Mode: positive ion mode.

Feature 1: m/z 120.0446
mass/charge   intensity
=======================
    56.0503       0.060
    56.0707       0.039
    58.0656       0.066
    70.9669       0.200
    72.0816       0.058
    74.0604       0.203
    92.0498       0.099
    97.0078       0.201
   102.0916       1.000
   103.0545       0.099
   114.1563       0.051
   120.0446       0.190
Best ion formula, uncertain: C7H6NO+. The call may need more than this one scan. tR 4.2 min.

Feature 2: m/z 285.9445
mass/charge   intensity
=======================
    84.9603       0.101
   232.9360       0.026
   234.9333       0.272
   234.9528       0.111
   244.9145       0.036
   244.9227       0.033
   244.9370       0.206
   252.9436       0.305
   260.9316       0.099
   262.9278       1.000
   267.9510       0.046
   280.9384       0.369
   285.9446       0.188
Reads as inorganic or metal-containing ion. tR 4.2 min.

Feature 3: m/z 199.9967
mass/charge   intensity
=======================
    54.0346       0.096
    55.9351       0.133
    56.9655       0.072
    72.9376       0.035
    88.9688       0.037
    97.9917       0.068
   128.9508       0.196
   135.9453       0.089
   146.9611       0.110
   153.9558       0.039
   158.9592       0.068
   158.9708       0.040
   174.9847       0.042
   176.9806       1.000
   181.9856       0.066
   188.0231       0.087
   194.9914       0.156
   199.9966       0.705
Reads as inorganic or metal-containing ion. tR 4.3 min.

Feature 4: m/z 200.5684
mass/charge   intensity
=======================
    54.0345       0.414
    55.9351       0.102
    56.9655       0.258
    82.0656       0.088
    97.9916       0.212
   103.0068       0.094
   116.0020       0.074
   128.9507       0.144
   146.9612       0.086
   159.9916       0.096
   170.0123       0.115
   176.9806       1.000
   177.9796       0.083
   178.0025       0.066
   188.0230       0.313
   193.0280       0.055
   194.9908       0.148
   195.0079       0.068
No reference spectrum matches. Formula: undetermined. tR 4.3 min.

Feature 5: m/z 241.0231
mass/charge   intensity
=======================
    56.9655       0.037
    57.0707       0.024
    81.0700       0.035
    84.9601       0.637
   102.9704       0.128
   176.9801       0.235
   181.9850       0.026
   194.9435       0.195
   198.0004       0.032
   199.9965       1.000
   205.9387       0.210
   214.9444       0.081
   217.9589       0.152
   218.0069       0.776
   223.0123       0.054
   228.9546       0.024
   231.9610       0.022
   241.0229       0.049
Likely calcium adduct ion: CaC6H12NO5Na+. tR 4.3 min.

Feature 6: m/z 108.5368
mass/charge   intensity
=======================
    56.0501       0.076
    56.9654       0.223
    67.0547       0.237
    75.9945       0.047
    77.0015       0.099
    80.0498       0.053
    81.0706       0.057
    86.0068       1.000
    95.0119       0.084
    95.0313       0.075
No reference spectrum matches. Formula: undetermined. tR 4.3 min.

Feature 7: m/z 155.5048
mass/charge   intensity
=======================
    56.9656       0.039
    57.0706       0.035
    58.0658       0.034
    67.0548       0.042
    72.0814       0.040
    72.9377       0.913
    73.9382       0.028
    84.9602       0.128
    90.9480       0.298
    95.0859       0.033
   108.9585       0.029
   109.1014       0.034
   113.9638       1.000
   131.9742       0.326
Reads as inorganic or metal-containing ion. tR 4.3 min.

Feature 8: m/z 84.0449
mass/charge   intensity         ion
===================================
    56.0502       0.214 C3H6N+ (loss of CO)
    57.0704       0.006
    67.0548       0.008
    71.0967       0.019
    84.0448       1.000 C4H6NO+ (precursor)
Likely formula C4H5NO ([M+H]+, ion C4H6NO+). This scan alone may not settle the call. tR 4.3 min.

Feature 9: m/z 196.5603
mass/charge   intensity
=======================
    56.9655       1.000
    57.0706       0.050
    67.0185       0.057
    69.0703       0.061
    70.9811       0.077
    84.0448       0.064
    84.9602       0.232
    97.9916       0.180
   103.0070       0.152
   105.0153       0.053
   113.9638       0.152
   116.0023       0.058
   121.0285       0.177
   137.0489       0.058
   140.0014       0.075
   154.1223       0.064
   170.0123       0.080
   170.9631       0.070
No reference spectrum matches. Formula: undetermined. tR 4.3 min.

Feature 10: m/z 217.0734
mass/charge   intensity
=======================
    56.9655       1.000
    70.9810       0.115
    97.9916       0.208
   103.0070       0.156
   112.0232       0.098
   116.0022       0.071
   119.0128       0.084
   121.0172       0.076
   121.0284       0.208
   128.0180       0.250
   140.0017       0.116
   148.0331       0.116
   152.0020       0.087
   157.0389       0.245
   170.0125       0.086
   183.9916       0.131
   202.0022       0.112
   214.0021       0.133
Likely calcium adduct ion: CaC6H15N3O3+. tR 4.3 min.

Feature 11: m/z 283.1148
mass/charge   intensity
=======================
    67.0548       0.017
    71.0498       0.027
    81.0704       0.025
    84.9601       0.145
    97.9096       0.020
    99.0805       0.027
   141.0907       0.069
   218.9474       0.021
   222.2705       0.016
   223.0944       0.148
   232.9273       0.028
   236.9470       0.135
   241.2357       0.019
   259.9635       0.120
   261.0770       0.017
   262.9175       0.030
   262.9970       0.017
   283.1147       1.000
Likely formula C12H20O6 ([M+Na]+, ion C12H20NaO6+). tR 4.3 min.

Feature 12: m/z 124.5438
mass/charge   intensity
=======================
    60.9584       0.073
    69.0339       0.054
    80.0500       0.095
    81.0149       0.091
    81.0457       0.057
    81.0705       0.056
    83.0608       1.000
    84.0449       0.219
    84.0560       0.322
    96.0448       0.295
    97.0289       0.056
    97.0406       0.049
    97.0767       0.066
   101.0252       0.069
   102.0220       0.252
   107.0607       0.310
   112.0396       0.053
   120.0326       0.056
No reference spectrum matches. Formula: undetermined. tR 4.3 min.

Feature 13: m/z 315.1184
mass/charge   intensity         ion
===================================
    84.9600       0.070
    99.0080       1.000   C4H3O3+
   108.0079       0.136
   110.0239       0.170  C5H4NO2+
   117.0180       0.208 C4H5O4+ (loss of C9H14N2O3)
   127.0023       0.068 C5H3O4+ (loss of C8H16N2O3)
   127.0387       0.068 C6H7O3+ (loss of C7H12N2O4)
   142.9969       0.122 C5H3O5+ (loss of C8H16N2O2)
   145.0493       0.424 C6H9O4+ (loss of C7H10N2O3)
   153.0055       0.131
   156.0653       0.151 C7H10NO3+ (loss of C6H9NO4)
   173.0075       0.116 C6H5O6+ (loss of C7H14N2O)
   182.0086       0.417 C7H4NO5+ (loss of C6H15NO2)
   198.0395       0.069 C8H8NO5+ (loss of C5H11NO2)
   200.0185       0.071 C7H6NO6+ (loss of C6H13NO)
   210.0394       0.206 C9H8NO5+ (loss of C4H11NO2)
   228.0494       0.118
   237.0499       0.602 C10H9N2O5+ (loss of C3H10O2)
Best ion formula, uncertain: C13H19N2O7+. tR 4.4 min.

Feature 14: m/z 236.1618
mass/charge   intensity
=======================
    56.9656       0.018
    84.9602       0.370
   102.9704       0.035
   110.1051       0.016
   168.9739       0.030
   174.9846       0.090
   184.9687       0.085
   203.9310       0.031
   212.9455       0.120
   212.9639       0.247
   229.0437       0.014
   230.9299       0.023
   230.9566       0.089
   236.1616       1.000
Reads as inorganic or metal-containing ion. tR 4.4 min.

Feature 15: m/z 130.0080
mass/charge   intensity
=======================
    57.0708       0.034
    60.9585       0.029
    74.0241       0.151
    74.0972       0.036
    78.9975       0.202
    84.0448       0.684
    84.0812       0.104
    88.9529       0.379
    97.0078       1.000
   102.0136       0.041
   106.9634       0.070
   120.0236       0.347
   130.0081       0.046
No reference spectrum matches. Formula: undetermined. tR 4.4 min.

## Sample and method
Mass spectrometer: Q Exactive Plus
Setting: city: Ladera Ranch
Extract: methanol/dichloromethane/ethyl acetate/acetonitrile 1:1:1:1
State: CA
Material: backyard soil
Method: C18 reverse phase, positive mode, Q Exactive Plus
Study: Universtiy of Oklahoma USA soils 2019
MassIVE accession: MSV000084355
